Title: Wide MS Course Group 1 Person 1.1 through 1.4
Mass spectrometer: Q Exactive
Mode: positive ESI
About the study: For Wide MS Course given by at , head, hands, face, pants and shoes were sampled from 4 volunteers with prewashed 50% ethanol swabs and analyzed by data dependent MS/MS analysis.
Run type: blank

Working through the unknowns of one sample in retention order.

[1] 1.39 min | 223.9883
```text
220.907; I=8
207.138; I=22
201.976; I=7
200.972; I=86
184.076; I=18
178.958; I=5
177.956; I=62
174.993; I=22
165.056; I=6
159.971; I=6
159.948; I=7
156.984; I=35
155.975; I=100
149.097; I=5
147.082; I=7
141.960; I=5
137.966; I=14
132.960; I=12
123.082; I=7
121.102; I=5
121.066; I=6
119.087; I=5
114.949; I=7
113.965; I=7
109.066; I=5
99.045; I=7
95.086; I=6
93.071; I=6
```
Reads as inorganic or metal-containing ion.

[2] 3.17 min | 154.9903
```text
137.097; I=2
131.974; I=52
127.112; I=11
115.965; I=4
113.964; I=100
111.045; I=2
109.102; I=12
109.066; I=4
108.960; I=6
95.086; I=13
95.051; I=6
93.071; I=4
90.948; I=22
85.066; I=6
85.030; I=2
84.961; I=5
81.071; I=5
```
Likely iron adduct ion: FeC4H7N2O+.

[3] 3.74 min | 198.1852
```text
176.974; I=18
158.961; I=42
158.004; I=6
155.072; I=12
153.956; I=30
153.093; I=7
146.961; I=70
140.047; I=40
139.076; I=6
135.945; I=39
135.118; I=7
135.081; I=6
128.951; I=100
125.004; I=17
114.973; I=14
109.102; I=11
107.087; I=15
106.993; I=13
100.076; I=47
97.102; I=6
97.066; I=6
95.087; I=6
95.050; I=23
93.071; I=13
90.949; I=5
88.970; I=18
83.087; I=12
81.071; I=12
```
Ion formula probably C12H24NO+. This scan alone may not settle the call. Much of the strong signal is not assigned to this ion.

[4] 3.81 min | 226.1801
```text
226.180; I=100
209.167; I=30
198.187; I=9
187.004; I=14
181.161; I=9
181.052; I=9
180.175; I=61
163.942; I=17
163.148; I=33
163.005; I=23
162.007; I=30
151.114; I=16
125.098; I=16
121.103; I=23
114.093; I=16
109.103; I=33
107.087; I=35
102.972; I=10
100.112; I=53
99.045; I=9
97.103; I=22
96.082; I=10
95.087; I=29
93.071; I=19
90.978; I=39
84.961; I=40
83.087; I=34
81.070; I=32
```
Ion formula C13H24NO2+; adduct and structure open. This scan alone may not settle the call.

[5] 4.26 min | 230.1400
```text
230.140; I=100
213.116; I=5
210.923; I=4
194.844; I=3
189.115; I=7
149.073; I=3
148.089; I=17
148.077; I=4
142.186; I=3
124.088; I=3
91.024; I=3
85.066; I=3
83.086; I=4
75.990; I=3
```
Ion formula C12H16N5+; adduct and structure open. This scan alone may not settle the call.

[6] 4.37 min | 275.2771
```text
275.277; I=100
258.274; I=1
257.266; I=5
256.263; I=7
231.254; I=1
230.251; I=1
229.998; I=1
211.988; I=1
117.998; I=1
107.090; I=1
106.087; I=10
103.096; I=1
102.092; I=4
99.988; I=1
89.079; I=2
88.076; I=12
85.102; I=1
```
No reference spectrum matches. Formula: undetermined. Neutral losses: H2O to 257.266.

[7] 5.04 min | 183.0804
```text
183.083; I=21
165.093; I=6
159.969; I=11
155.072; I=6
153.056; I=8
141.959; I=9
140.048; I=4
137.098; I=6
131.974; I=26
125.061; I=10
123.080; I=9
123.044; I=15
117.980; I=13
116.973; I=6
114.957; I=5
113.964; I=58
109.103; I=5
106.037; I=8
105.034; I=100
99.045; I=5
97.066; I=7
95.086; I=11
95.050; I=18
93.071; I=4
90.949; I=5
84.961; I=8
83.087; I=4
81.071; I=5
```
Best structure, with high confidence: Benzophenone, O=C(c1ccccc1)c1ccccc1 (C13H10O, [M+H]+).

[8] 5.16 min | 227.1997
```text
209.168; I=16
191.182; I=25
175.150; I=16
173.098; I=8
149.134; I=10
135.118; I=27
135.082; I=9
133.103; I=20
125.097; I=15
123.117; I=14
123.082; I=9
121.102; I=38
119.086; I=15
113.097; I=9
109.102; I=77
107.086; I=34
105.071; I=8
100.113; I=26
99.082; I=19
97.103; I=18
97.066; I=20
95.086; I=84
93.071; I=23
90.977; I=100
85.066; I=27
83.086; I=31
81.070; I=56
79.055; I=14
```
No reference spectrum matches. Formula: undetermined. Small ions: 123.117 C9H15+, 109.102 C8H13+, 95.086 C7H11+, 83.086 C6H11+, 81.070 C6H9+.

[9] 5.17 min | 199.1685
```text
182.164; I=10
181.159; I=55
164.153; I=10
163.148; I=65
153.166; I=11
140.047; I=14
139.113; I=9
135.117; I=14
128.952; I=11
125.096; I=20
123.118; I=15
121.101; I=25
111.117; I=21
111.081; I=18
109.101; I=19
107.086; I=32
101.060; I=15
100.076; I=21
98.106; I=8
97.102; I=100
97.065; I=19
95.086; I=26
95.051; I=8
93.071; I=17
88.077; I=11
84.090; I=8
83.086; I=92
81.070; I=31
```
C12H23O2+; most likely C12H22O2 as [M+H]+. No structure assigned.
Peak assignments: 181.159: C12H21O+ (loss of H2O); 163.148: C12H19+ (loss of 2 H2O); 135.117: C10H15+ (loss of C2H8O2); 125.096: C8H13O+ (loss of C4H10O); 121.101: C9H13+ (loss of C3H10O2); 111.117: C8H15+ (loss of C4H8O2); 111.081: C7H11O+ (loss of C5H12O); 109.101: C8H13+ (loss of C4H10O2); 107.086: C8H11+ (loss of C4H12O2); 101.060: C5H9O2+ (loss of C7H14); 97.102: C7H13+; 97.065: C6H9O+; 95.086: C7H11+; 93.071: C7H9+; 83.086: C6H11+; 81.070: C6H9+

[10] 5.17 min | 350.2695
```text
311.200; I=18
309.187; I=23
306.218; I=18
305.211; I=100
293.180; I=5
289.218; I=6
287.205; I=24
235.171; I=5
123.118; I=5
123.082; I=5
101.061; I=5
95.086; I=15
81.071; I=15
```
Ion formula probably C21H36NO3+.
Chance of each structure for C21H32O3 [M+NH4]+: oxymetholone, CC12CC(=CO)C(=O)CC1CCC1C2CCC2(C)C1CCC2(C)O (0.09); Alfaxalone, CC(=O)C1CCC2C3CCC4CC(O)CCC4(C)C3C(=O)CC12C (0.04); none of these (0.87)
Peak assignments: 305.211: C19H29O3+ (loss of C2H7N); 289.218: C19H29O2+ (loss of C2H7NO); 235.171: C15H23O2+; 123.118: C9H15+; 123.082: C8H11O+; 95.086: C7H11+; 81.071: C6H9+

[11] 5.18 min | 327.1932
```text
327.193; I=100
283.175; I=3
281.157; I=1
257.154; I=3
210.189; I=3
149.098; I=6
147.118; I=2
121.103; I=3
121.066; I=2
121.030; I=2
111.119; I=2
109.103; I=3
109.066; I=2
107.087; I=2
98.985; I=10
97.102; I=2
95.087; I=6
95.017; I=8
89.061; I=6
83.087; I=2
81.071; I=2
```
Ion formula C19H28NaO3+; adduct and structure open. Another ion of the same compound would help confirm this.

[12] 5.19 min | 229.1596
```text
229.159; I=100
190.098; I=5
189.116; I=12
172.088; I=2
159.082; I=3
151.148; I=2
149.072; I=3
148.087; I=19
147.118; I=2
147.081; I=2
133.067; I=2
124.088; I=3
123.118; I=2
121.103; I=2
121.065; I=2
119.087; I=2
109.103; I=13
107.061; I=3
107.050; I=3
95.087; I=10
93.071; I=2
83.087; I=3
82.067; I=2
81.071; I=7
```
Ion formula C16H21O+; adduct and structure open. Possibly formed in the source.

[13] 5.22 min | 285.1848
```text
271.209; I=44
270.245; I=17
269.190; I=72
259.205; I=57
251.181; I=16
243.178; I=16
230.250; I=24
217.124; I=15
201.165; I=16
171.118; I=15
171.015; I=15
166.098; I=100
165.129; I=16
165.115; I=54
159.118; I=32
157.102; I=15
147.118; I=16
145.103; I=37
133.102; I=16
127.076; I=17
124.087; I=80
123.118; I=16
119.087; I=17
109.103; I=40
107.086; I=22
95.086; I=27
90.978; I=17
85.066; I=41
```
Ion formula probably C19H25O2+. Possibly formed in the source.

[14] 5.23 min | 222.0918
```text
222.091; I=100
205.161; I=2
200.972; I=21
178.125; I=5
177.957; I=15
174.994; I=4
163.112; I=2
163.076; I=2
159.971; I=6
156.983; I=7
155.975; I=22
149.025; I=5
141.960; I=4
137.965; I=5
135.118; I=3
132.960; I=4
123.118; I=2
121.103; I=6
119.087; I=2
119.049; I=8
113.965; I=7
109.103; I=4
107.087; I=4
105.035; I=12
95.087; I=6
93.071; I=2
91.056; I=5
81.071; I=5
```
Likely iron adduct ion: FeC8H22O3+.

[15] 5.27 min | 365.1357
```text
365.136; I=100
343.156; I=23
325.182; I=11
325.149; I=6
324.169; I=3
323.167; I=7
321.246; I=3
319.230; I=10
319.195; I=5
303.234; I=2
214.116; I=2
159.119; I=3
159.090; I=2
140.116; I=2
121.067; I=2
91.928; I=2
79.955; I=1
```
Ion formula C20H22NaO5+; adduct and structure open. This scan alone may not settle the call.

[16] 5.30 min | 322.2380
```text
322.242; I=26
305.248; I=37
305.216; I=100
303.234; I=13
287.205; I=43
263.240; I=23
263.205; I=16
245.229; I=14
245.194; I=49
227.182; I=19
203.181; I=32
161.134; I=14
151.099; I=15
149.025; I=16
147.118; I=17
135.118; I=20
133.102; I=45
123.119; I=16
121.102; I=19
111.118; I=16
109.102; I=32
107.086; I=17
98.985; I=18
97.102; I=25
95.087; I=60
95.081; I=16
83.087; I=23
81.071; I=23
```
Ion formula probably C19H32NO3+. Another ion of the same compound would help confirm this.

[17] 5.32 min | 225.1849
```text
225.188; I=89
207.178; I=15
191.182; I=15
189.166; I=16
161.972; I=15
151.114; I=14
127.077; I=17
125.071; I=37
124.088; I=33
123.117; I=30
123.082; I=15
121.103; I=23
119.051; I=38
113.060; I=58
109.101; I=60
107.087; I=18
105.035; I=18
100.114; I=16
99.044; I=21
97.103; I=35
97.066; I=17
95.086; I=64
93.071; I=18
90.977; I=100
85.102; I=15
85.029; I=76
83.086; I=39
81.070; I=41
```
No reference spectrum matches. Formula: undetermined. Small ions: 123.117 C9H15+, 113.060 C6H9O2+, 109.101 C8H13+, 99.044 C5H7O2+, 95.086 C7H11+, 85.029 C4H5O2+, 83.086 C6H11+, 81.070 C6H9+.

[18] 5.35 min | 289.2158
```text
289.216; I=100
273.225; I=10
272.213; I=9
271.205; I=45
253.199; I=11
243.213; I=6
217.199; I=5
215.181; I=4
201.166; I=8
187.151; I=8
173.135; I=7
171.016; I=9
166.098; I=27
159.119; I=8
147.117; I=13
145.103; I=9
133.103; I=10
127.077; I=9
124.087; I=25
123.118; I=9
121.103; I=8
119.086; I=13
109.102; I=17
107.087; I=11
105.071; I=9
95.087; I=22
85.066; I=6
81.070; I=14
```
Ion formula C19H29O2+; adduct and structure open.

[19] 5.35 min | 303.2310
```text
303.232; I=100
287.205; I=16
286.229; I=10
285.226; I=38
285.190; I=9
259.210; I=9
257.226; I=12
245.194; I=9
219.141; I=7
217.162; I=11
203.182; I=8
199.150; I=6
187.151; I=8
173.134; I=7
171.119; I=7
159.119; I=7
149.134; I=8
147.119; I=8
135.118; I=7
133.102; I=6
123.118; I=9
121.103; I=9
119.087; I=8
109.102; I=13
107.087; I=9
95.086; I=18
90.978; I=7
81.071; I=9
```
Ion formula C20H31O2+; adduct and structure open.
